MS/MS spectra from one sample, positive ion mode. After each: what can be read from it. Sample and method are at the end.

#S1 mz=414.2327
115.0393 <1000> "C5H7O3+",
85.0290 <984> "C4H5O2+",
97.0289 <897> "C5H5O2+",
133.0497 <675> "C5H9O4+",
145.0497 <597> "C6H9O4+",
69.0343 <474> "C4H5O+",
87.0446 <398> "C4H7O2+",
127.0391 <266> "C6H7O3+",
163.0599 <167> "C6H11O5+",
57.0344 <144> "C3H5O+",
73.0289 <138> "C3H5O2+",
150.0761 <114> "C5H12NO4+",
295.1017 <111>,
152.9304 <76>,
261.1043 <75>,
61.0293 <75> "C2H5O2+",
212.0181 <71>,
148.8385 <68>,
84.8731 <65>
Call: Tentatively hexyl 6-O-pentopyranosylhexopyranoside, CCCCCCOC1OC(COC2OCC(O)C(O)C2O)C(O)C(O)C1O or a related isomer (C17H32O10, [M+NH4]+). Class: Fatty Acyls. Estimated probability 0.60.
Ranked candidates for C17H32O10 [M+NH4]+: hexyl 6-O-pentopyranosylhexopyranoside, CCCCCCOC1OC(COC2OCC(O)C(O)C2O)C(O)C(O)C1O (0.60); 1-Hexanol arabinosylglucoside, CCCCCCOC1OC(COC2OC(CO)C(O)C2O)C(O)C(O)C1O (0.03); none of these (0.37)

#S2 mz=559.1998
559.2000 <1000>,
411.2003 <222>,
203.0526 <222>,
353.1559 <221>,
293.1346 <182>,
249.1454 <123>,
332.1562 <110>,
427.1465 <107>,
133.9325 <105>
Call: Best ion formula, uncertain: C23H36NaO14+.

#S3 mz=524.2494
331.1545 <1000> "C19H23O5+",
151.0755 <452> "C9H11O2+",
287.1270 <332>,
137.0594 <270> "C8H9O2+",
313.1445 <265> "C19H21O4+",
71.0499 <194> "C4H7O+",
189.0915 <189> "C12H13O2+",
85.0292 <179> "C4H5O2+",
163.0755 <155> "C10H11O2+",
477.2128 <144> "C25H33O9+ (CH5NO lost)",
255.1018 <130> "C16H15O3+",
177.0910 <127> "C11H13O2+",
129.0547 <118> "C6H9O3+",
175.0750 <117> "C11H11O2+",
227.1058 <107>,
164.0922 <95> "C6H14NO4+",
149.0602 <61> "C9H9O2+",
221.1171 <58> "C13H17O3+"
Call: Likely Icariside E4, COc1cc(C2Oc3c(OC)cc(CCCO)cc3C2CO)ccc1OC1OC(C)C(O)C(O)C1O or a close isomer (C26H34O10, [M+NH4]+). Class: 2-arylbenzofuran flavonoids. Estimated probability 0.78.
Ranked candidates for C26H34O10 [M+NH4]+: Icariside E4, COc1cc(C2Oc3c(OC)cc(CCCO)cc3C2CO)ccc1OC1OC(C)C(O)C(O)C1O (0.78); COc1ccc(C2Oc3c(OC)cc(CCCO)cc3C2COC2OC(C)C(O)C(O)C2O)cc1O (0.05); Dihydrodehydrodiconiferyl alcohol 9-O-, COc1cc(C2Oc3c(OC)cc(CCCO)cc3C2COC2OC(C)C(O)C(O)C2O)ccc1O (0.04); none of these (0.13)

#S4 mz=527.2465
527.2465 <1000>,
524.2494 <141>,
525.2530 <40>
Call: Ion formula C24H40NaO11+; adduct and structure open. Another ion of the same compound would help confirm this.

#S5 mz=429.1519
429.1522 <1000> "precursor",
232.0706 <547> "C11H13NaO4+•",
232.0936 <34>,
217.0473 <31> "C10H10NaO4+",
354.3481 <23>
Call: Best ion formula, uncertain: C21H26NaO8+. Estimated probability 0.80.

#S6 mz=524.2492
137.0598 <1000> "C8H9O2+",
331.1534 <962>,
85.0291 <705> "C4H5O2+",
151.0754 <531> "C9H11O2+",
71.0499 <525> "C4H7O+",
177.0903 <447>,
385.1626 <386>,
367.1530 <309>,
343.1530 <304>,
163.0753 <300> "C10H11O2+",
175.0753 <248> "C11H11O2+",
129.0547 <238> "C6H9O3+",
195.1010 <227>,
287.1285 <200> "C17H19O4+",
189.0912 <156> "C12H13O2+",
219.1007 <139>,
355.1537 <138>,
423.1789 <135>,
441.1920 <125> "C25H29O7+ (CH9NO3 lost)",
203.1057 <124>,
221.1169 <124> "C13H17O3+",
459.2020 <121> "C25H31O8+ (CH7NO2 lost)",
161.0594 <108> "C10H9O2+",
311.1288 <105>,
313.1428 <102>,
57.0342 <99> "C3H5O+",
476.0928 <88>,
281.0840 <83>
Call: Likely Icariside E4, COc1cc(C2Oc3c(OC)cc(CCCO)cc3C2CO)ccc1OC1OC(C)C(O)C(O)C1O or a close isomer (C26H34O10, [M+NH4]+). Class: 2-arylbenzofuran flavonoids. Estimated probability 0.75.
Ranked candidates for C26H34O10 [M+NH4]+: Icariside E4, COc1cc(C2Oc3c(OC)cc(CCCO)cc3C2CO)ccc1OC1OC(C)C(O)C(O)C1O (0.75); COc1ccc(C2Oc3c(OC)cc(CCCO)cc3C2COC2OC(C)C(O)C(O)C2O)cc1O (0.05); Dihydrodehydrodiconiferyl alcohol 9-O-, COc1cc(C2Oc3c(OC)cc(CCCO)cc3C2COC2OC(C)C(O)C(O)C2O)ccc1O (0.04); none of these (0.16)

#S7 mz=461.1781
461.1774 <1000> "precursor",
234.0861 <418> "C11H15NaO4+•",
219.0624 <68> "C10H12NaO4+",
300.0098 <35>
Call: Best ion formula, uncertain: C22H30NaO9+. Estimated probability 0.53.
Ranked candidates for C22H30O9 [M+Na]+: COc1cc(C(O)C(CO)Oc2c(OC)cc(CCCO)cc2OC)cc(OC)c1O (0.33); none of these (0.67)

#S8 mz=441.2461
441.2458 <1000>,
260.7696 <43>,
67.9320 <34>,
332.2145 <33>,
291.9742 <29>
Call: Ion formula C21H38NaO8+; adduct and structure open. This scan alone may not settle the call.

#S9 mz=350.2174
153.1275 <1000> "C10H17O+",
135.1171 <240> "C10H15+",
106.9778 <90>,
109.0554 <81>,
59.0590 <77>
Call: Likely formula C16H28O7 ([M+NH4]+, ion C16H32NO7+). Estimated probability 0.80.
Ranked candidates for C16H28O7 [M+NH4]+: CC1(C)C2CC(OC3OC(CO)C(O)C(O)C3O)C1(C)CC2O (0.30); CC1(C)C2CC(O)C1(C)CC2OC1OC(CO)C(O)C(O)C1O (0.05); CC1(C)C2CC(O)C1(C)C(OC1OC(CO)C(O)C(O)C1O)C2 (0.05); none of these (0.60)

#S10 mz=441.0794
441.0795 <1000> "precursor",
309.0376 <152> "C15H10NaO6+",
308.0305 <32> "C15H9NaO6+•",
155.0314 <20> "C5H8NaO4+",
273.1221 <17>,
234.2970 <13>
Call: Likely formula C20H18O10 ([M+Na]+, ion C20H18NaO10+). Estimated probability 0.83.
Ranked candidates for C20H18O10 [M+Na]+: Kaempferol-3-O-arabinoside, O=c1c(OC2OCC(O)C(O)C2O)c(-c2ccc(O)cc2)oc2cc(O)cc(O)c12 (0.06); Juglanin, O=c1c(OC2OC(CO)C(O)C2O)c(-c2ccc(O)cc2)oc2cc(O)cc(O)c12 (0.06); none of these (0.88)

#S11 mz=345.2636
345.2634 <1000> "precursor",
95.0860 <508> "C7H11+",
69.0706 <503> "C5H9+",
327.2538 <472> "C19H35O4+ (H2O lost)",
81.0705 <416> "C6H9+",
67.0550 <313> "C5H7+",
55.0551 <265> "C4H7+",
83.0861 <236> "C6H11+",
97.1014 <200> "C7H13+",
217.1953 <183> "C16H25+",
109.1014 <181> "C8H13+",
135.1167 <174> "C10H15+",
309.2424 <167> "C19H33O3+ (2 H2O lost)",
93.0703 <167> "C7H9+",
235.2054 <159> "C16H27O+",
121.1015 <148> "C9H13+",
147.1167 <132> "C11H15+",
57.0343 <131> "C3H5O+",
107.0858 <106> "C8H11+",
251.1434 <100>,
200.1093 <94>
Call: Tentatively the lipid MG 16:1;O (C19H36O5, [M+H]+). Estimated probability 0.63.

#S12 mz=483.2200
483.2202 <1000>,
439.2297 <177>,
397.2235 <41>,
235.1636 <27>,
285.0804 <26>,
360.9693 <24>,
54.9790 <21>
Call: Ion formula C22H36NaO10+; adduct and structure open. Another ion of the same compound would help confirm this.

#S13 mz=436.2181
105.0188 <1000> "C3H5O4+",
107.0859 <919> "C8H11+",
127.0388 <864> "C6H7O3+",
85.0289 <858> "C4H5O2+",
135.1168 <527> "C10H15+",
304.0523 <450>,
97.0288 <401> "C5H5O2+",
145.0495 <369> "C6H9O4+",
87.0080 <353> "C3H3O3+",
93.0703 <307> "C7H9+",
406.8712 <271>,
57.0341 <263> "C3H5O+",
68.0581 <225>,
77.9273 <214>,
81.9905 <214>,
69.0339 <196> "C4H5O+",
53.9145 <192>,
118.9304 <191>
Call: Likely formula C19H30O10 ([M+NH4]+, ion C19H34NO10+). Estimated probability 0.72.

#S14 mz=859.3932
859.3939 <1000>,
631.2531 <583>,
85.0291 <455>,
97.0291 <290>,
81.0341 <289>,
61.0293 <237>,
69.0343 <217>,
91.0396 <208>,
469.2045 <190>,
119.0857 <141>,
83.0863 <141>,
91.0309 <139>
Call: Low-mass fragments fit 119.0857 C9H11+, 97.0291 C5H5O2+, 91.0396 C3H7O3+, 81.0341 C5H5O+.

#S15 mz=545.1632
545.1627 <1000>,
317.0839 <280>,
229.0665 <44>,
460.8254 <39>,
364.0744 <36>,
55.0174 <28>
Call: Likely formula C25H30O12 ([M+Na]+, ion C25H30NaO12+).

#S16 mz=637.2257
637.2237 <1000> "precursor",
440.1439 <300> "C22H25NaO8+•",
534.7346 <86>,
508.9838 <78>
Call: Likely formula C32H38O12 ([M+Na]+, ion C32H38NaO12+). This scan alone may not settle the call. Estimated probability 0.73.
Ranked candidates for C32H38O12 [M+Na]+: buddlenol C, COc1cc(C(O)C(CO)Oc2c(OC)cc(C3OCC4C(c5cc(OC)c(O)c(OC)c5)OCC34)cc2OC)ccc1O (0.24); COc1cc(C2OCC3C(c4cc(OC)c(OC(CO)C(O)c5cccc(O)c5OC)c(OC)c4)OCC23)cc(OC)c1O (0.09); COc1ccc(C(O)C(CO)Oc2c(OC)cc(C3OCC4C(c5cc(OC)c(O)c(OC)c5)OCC34)cc2OC)cc1O (0.08); none of these (0.59)

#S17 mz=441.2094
441.2102 <1000> "precursor",
279.1572 <105> "C14H24NaO4+",
203.0530 <103> "C6H12NaO6+",
302.7831 <33>,
60.0865 <33>,
168.9022 <27>
Call: Best ion formula, uncertain: C20H34NaO9+. Estimated probability 0.90.

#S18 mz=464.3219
221.1908 <1000> "C15H25O+",
135.1170 <797> "C10H15+",
203.1802 <637> "C15H23+",
119.0862 <307> "C9H11+",
107.0864 <218> "C8H11+",
273.9124 <199>
Call: Likely formula C23H42O8 ([M+NH4]+, ion C23H46NO8+). Estimated probability 0.86.

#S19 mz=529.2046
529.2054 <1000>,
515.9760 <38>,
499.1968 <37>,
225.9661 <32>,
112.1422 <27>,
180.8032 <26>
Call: Ion formula C26H34NaO10+; adduct and structure open. Another ion of the same compound would help confirm this.
